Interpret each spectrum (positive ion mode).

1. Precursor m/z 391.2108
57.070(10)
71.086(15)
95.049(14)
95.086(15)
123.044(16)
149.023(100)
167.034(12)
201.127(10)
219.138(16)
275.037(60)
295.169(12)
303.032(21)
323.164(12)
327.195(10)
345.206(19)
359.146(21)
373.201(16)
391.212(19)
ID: Precursor loses H2O to 373.201, CH2O2 to 345.206, CH2O2 + H2O to 327.195. Peaks explained: 345.206 C21H29O4+, 219.138 C14H19O2+, 149.023 C8H5O3+. C22H31O6+; most likely C22H30O6 as [M+H]+. No structure assigned. Confidence 0.78. RT 252 s.

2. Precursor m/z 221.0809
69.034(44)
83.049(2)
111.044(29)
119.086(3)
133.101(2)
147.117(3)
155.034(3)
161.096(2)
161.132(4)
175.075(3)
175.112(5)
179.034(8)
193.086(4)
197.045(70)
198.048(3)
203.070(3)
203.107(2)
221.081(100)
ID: Precursor loses C3H6 to 179.034. The ion is C12H13O4+. This scan alone may not settle the call. Confidence 0.97. RT 252 s.
Structure candidates for C12H12O4 [M+H]+, most likely first: 0.05 CC=CC(=O)c1c(O)cc(C=CC)oc1=O; 0.03 2-ethyl-6-[(E)-prop-1-enyl]furo[3,2-c]pyran-3,4-dione, CC=Cc1cc2c(c(=O)o1)C(=O)C(CC)O2; 0.03 Deoxyradicinin, CC=Cc1cc2c(c(=O)o1)C(=O)CC(C)O2; 0.89 none of these

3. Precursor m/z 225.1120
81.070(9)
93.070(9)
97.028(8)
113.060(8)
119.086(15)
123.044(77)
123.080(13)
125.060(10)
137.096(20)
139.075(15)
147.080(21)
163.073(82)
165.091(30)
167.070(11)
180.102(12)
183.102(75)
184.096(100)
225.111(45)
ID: Precursor loses C2H2O to 183.102, C2H4O2 to 165.091. The ion is C12H17O4+. This scan alone may not settle the call. Confidence 0.97. RT 223 s.

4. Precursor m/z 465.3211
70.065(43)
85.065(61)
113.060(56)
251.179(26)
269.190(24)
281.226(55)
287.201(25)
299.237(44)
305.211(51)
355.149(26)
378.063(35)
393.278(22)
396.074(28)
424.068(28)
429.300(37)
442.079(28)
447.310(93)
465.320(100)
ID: Precursor loses H2O to 447.310, 2 H2O to 429.300. Small ions: 113.060 C6H9O2+, 85.065 C5H9O+, 70.065 C4H8N+. Commonly read as 70.065 (proline immonium), though other structures fit. No formula scored well. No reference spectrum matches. RT 219 s.

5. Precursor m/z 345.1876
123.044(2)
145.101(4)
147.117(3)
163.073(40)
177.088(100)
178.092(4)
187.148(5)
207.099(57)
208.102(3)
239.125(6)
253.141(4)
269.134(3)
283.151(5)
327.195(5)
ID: Ion formula probably C13H25N6O5+. Another ion of the same compound would help confirm this. Confidence 0.77. RT 240 s.

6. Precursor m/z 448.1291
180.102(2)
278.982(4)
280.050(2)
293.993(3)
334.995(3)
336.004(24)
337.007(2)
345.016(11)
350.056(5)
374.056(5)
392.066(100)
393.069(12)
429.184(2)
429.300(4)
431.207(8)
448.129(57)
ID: Reads as metal adduct ion. Confidence 0.50. RT 252 s.

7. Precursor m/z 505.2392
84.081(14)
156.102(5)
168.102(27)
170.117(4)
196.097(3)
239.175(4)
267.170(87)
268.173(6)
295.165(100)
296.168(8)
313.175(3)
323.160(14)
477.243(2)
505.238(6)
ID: Tentative formulas, best first: C22H37N2O11+ 0.55; C23H41N2O6S2+ 0.44. Under C22H37N2O11+: main product ions: 323.160 C16H23N2O5+, 295.165 C15H23N2O4+, 267.170 C14H23N2O3+, 168.102 C9H14NO2+, 156.102 C8H14NO2+, 84.081 C5H10N+. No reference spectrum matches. RT 226 s.

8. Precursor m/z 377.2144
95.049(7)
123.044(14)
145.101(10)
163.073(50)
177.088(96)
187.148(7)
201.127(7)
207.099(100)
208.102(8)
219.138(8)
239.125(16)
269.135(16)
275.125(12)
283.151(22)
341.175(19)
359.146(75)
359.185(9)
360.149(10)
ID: Fragment formulas: 283.151 C11H19N6O3+, 207.099 C8H11N6O+, 177.088 C7H9N6+, 163.073 C6H7N6+. Likely COCN(CO)c1nc(N(COC)COC)nc(N(COC)COC)n1 (C14H28N6O6, [M+H]+). Class: Organonitrogen compounds. Confidence 0.87. RT 241 s.
Structure candidates for C14H28N6O6 [M+H]+, most likely first: 0.87 COCN(CO)c1nc(N(COC)COC)nc(N(COC)COC)n1; 0.13 none of these

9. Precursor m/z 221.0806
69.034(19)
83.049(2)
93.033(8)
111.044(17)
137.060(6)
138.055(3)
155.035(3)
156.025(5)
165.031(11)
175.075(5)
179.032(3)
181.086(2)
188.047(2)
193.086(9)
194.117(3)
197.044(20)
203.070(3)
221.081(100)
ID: Precursor loses H2O to 203.070, CO to 193.086, CH2O2 to 175.075. Assigned ions: 193.086 C11H13O3+, 111.044 C6H7O2+, 93.033 C6H5O+, 69.034 C4H5O+. The ion is C12H13O4+. Confidence 1.00. RT 226 s.

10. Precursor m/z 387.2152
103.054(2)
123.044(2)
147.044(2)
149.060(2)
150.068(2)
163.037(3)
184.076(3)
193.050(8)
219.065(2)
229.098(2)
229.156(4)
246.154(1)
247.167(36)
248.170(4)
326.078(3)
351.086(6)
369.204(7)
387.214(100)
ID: Precursor loses H2O to 369.204. Fragment formulas: 369.204 C21H30NaO4+, 247.167 C14H24NaO2+, 229.156 C14H22NaO+, 193.050 C10H9O4+, 163.037 C7H8NaO3+, 149.060 C9H9O2+. C21H32NaO5+; most likely C21H32O5 as [M+Na]+. No structure assigned. Confidence 0.80. RT 242 s.

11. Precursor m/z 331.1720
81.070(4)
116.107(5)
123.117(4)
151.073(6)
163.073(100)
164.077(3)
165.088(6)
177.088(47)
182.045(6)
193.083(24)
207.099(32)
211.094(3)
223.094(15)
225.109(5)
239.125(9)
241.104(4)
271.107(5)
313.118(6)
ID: Ion formula probably C12H23N6O5+. This scan alone may not settle the call. Confidence 0.76. RT 218 s.
Structure candidates, most likely first: 0.06 COCN(COC)c1nc(NC=O)nc(N(COC)COC)n1 as [M+H]+; 0.04 COCN(CO)c1nc(N(CO)COC)nc(N(CO)COC)n1 as [M+H-H2O]+; 0.03 COCN(CO)c1nc(N(CO)CO)nc(N(COC)COC)n1 as [M+H-H2O]+; 0.87 none of these

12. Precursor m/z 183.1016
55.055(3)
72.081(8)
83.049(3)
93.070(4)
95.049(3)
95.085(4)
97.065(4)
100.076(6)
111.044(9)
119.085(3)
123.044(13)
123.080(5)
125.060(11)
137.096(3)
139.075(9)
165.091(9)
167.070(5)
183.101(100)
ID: Precursor loses H2O to 165.091, CH2O2 to 137.096, C2H4O2 to 123.080, CH2O2 + H2O to 119.085. Main product ions: 165.091 C10H13O2+, 139.075 C8H11O2+, 125.060 C7H9O2+, 123.080 C8H11O+, 123.044 C7H7O2+, 111.044 C6H7O2+. C10H15O3+; most likely C10H14O3 as [M+H]+. No structure assigned. Confidence 0.85. RT 227 s.

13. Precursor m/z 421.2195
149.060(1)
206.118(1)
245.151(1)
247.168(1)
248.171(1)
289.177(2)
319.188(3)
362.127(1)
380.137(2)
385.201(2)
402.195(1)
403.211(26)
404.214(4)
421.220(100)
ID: Peaks explained: 319.188 C17H28NaO4+, 289.177 C16H26NaO3+. C21H34NaO7+; most likely C21H34O7 as [M+Na]+. No structure assigned. RT 245 s.

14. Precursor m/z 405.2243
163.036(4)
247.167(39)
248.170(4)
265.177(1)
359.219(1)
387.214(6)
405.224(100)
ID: Precursor loses H2O to 387.214. C21H34NaO6+; most likely C21H34O6 as [M+Na]+. No structure assigned. Class: Prenol lipids. Confidence 0.89. RT 228 s.
Structure candidates for C21H34O6 [M+Na]+, most likely first: 0.10 BCA 6, CC(CCC(O)C(C)(C)O)C1=CCC(C)(O)C1CC1=C(O)C(O)CCC1=O; 0.05 Bicycloalternarene B, CC(=CCCC(C)(O)C1CC2=C(CCC(O)C2=O)O1)CCC(O)C(C)(C)O; 0.04 Bicycloalternarene A, CC(C)=CCCC(C)(O)C(O)CCC(C)(O)C1CC2=C(CCC(O)C2=O)O1; 0.81 none of these

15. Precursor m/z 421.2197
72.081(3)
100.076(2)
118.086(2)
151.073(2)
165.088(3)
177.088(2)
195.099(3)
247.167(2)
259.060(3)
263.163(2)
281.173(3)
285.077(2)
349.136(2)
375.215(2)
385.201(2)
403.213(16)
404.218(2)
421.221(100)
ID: Precursor loses CH2O2 to 375.215. The ion is C21H34NaO7+. This scan alone may not settle the call. RT 211 s.

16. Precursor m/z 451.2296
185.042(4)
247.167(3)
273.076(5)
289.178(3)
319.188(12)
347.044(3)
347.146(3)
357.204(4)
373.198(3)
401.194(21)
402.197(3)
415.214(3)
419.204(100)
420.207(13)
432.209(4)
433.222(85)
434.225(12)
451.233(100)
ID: Precursor loses CH4O to 419.204, C5H8O4 to 319.188. No formula scored well. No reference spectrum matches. RT 252 s.

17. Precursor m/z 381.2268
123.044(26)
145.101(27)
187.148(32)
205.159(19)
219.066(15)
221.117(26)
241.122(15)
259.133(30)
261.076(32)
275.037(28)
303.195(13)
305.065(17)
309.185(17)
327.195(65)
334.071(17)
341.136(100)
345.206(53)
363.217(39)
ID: Precursor loses H2O to 363.217, 2 H2O to 345.206, 3 H2O to 327.195. Assigned ions: 345.206 C21H29O4+, 327.195 C21H27O3+. C21H33O6+; most likely C21H32O6 as [M+H]+. No structure assigned. Confidence 0.94. RT 216 s.

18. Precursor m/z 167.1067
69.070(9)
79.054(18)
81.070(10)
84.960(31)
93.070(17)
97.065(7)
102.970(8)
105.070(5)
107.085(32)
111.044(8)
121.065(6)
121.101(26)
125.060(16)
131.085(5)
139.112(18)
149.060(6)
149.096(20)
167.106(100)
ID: Precursor loses H2O to 149.096, CO to 139.112, CH2O2 to 121.101, C2H4O2 to 107.085. Small ions: 149.096 C10H13O+, 139.112 C9H15O+, 121.101 C9H13+, 107.085 C8H11+, 79.054 C6H7+. No formula scored well. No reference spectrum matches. RT 227 s.

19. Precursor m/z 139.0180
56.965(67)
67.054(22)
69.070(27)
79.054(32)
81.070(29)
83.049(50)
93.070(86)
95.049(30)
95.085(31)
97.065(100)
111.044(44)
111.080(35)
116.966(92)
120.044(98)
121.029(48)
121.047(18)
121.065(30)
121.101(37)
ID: No formula scored well. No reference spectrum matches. RT 207 s.

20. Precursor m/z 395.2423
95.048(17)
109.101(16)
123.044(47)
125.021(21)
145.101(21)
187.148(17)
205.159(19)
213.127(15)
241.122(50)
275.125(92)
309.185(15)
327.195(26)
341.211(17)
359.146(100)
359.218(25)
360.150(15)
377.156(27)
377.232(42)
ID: Precursor loses H2O to 377.232, 3 H2O to 341.211. Assigned ions: 377.232 C22H33O5+, 327.195 C21H27O3+, 145.101 C11H13+, 123.044 C7H7O2+. C22H35O6+; most likely C22H34O6 as [M+H]+. No structure assigned. RT 215 s.

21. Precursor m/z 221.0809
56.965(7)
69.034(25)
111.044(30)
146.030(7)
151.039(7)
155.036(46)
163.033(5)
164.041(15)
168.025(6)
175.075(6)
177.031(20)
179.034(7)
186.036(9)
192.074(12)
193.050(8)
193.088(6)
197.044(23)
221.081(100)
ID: Precursor loses C2H4 to 193.050, C3H6 to 179.034, CH2O2 to 175.075. The ion is C12H13O4+. This scan alone may not settle the call. RT 216 s.

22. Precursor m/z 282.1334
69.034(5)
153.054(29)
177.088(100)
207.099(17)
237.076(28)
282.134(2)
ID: Precursor loses C2H7N to 237.076. The ion is C14H20NO5+. This scan alone may not settle the call. Some main peaks are unassigned, so the spectrum may be mixed. RT 229 s.

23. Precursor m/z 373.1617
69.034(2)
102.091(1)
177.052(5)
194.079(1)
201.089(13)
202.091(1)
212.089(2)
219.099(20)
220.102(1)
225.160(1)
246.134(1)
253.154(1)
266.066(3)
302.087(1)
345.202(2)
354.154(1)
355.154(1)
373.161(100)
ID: C19H26NaO6+; most likely C19H26O6 as [M+Na]+. No structure assigned. This scan alone may not settle the call. Confidence 0.87. RT 208 s.

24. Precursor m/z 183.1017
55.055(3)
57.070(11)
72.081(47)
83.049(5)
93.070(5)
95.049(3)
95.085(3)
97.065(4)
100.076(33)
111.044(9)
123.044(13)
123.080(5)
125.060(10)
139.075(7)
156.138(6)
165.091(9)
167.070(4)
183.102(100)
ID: Precursor loses H2O to 165.091, C2H4O2 to 123.080. Fragments: 165.091 C10H13O2+, 139.075 C8H11O2+, 125.060 C7H9O2+, 123.044 C7H7O2+, 111.044 C6H7O2+, 57.070 C4H9+. The ion is C10H15O3+. RT 217 s.

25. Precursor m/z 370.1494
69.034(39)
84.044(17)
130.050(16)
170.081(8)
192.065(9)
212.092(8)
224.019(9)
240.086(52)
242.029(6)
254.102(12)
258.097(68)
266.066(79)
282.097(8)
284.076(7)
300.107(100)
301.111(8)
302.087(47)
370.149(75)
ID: Precursor loses C5H8 to 302.087. Main product ions: 302.087 C12H16NO8+, 300.107 C13H18NO7+, 266.066 C12H12NO6+, 258.097 C11H16NO6+, 240.086 C11H14NO5+, 69.034 C4H5O+. C17H24NO8+; most likely C17H23NO8 as [M+H]+. No structure assigned. Confidence 0.79. RT 218 s.

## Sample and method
Species: Alternaria
Instrument: Q Exactive
Method: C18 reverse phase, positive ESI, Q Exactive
Time: 3 weeks
Material: fungal culture extract
Extract: ethyl acetate
Data set: Chemical and Genetic Fungal Diversity
